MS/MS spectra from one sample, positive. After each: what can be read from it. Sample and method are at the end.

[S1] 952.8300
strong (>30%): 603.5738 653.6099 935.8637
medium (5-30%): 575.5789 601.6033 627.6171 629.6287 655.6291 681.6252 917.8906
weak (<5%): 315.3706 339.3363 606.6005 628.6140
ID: Tentative composition C61H110NO6+. A better scan would help confirm this. Much of the strong signal is not assigned to this ion. Observed at 28.0 min.

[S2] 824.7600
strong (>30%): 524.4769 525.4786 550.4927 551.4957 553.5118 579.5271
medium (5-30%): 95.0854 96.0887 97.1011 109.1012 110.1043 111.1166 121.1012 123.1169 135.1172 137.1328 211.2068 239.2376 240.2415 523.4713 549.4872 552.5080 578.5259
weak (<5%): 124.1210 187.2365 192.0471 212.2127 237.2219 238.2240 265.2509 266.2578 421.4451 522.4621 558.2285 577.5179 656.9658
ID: Tentative composition C51H100NO6+. What was isolated is the M+2 isotope of that ion. Observed at 27.8 min.

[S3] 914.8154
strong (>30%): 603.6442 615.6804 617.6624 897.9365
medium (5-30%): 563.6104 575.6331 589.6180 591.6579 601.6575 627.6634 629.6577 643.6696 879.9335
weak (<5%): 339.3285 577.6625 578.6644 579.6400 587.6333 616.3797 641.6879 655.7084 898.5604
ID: The ion is C58H108NO6+. Likely class: Glycerolipids. Estimated probability 0.95. Observed at 28.1 min.

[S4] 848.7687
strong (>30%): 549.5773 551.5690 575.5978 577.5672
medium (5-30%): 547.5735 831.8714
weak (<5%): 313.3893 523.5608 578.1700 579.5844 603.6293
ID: The ion is C53H102NO6+. A better scan would help confirm this. Observed at 28.0 min.

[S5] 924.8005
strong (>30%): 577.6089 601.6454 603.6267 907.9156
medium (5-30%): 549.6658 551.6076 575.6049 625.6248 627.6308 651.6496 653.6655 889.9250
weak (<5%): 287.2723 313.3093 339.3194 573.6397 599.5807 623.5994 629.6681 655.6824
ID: Tentative composition C59H106NO6+. A better scan would help confirm this. Observed at 27.8 min.

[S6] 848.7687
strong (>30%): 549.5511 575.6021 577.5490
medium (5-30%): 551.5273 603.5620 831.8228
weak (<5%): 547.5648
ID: Tentative composition C53H102NO6+. Observed at 27.8 min.

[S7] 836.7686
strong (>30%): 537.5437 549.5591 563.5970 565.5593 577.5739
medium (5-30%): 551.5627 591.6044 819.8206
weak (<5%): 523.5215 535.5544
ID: The ion is C52H102NO6+. A better scan would help confirm this. Observed at 28.0 min.

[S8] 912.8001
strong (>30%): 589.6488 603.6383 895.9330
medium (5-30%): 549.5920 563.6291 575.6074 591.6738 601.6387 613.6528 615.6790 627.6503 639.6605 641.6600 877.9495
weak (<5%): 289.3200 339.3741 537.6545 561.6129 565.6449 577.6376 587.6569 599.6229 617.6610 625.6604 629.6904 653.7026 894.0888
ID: Main product ions: 641.6600 C45H85O+, 615.6790 C44H87+. Tentative composition C58H106NO6+. Observed at 27.9 min.

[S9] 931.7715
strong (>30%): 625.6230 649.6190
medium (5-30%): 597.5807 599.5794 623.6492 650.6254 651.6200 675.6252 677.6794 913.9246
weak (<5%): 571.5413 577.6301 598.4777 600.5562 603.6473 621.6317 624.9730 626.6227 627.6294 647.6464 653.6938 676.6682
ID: The ion is C59H104NaO6+. A better scan would help confirm this. Observed at 28.0 min.

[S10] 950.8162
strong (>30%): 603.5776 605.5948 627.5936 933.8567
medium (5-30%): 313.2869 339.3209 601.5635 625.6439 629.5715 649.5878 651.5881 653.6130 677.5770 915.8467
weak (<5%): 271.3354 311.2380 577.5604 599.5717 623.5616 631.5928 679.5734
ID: Tentative composition C61H108NO6+. Observed at 27.9 min.

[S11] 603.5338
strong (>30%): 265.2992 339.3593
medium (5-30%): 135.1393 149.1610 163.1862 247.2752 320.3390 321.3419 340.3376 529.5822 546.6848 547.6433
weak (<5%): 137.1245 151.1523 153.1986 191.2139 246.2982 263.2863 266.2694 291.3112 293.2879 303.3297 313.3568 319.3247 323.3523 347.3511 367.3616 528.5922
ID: Tentative composition C39H71O4+. Observed at 27.8 min.

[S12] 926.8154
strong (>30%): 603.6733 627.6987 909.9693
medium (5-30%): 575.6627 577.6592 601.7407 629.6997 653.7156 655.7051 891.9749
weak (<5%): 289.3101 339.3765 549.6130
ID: Tentative composition C59H108NO6+. Observed at 28.0 min.

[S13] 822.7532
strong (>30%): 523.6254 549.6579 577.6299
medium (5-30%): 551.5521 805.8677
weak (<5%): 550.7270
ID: The ion is C51H100NO6+. A better scan would help confirm this. Observed at 27.7 min.

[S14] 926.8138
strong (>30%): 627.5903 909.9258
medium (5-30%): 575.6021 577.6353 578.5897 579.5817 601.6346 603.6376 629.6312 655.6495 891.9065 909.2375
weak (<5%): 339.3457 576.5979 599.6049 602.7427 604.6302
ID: Tentative composition C59H108NO6+. A better scan would help confirm this. Observed at 27.9 min.

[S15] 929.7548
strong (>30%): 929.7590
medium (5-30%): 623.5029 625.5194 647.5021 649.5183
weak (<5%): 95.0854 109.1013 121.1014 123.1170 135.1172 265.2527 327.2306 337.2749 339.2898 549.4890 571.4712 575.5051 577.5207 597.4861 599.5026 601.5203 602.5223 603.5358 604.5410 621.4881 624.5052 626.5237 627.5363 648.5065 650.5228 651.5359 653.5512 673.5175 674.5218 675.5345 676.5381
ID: Peaks explained: 673.5175 C43H70NaO4+, 627.5363 C41H71O4+, 603.5358 C39H71O4+, 601.5203 C39H69O4+, 575.5051 C37H67O4+, 339.2898 C21H39O3+. Tentative composition C59H102NaO6+. Observed at 27.7 min.

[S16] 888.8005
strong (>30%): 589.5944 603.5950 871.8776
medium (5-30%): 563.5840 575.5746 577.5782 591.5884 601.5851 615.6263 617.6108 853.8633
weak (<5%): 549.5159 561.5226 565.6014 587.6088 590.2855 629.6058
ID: Fragment formulas: 589.5944 C40H77O2+, 575.5746 C39H75O2+. Tentative composition C56H106NO6+. Estimated probability 0.80. Observed at 28.1 min.

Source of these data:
Species: Homo sapiens
Instrument: LTQ Orbitrap Velos
Sample: material: hepatocarcinoma cell line cells; treatment: mock infection (no virus); method: lipidomics LC-MS/MS positive mode, LTQ Orbitrap Velos; extract: chloroform/methanol lipid phase (MPLEx); time: 0 h
Study: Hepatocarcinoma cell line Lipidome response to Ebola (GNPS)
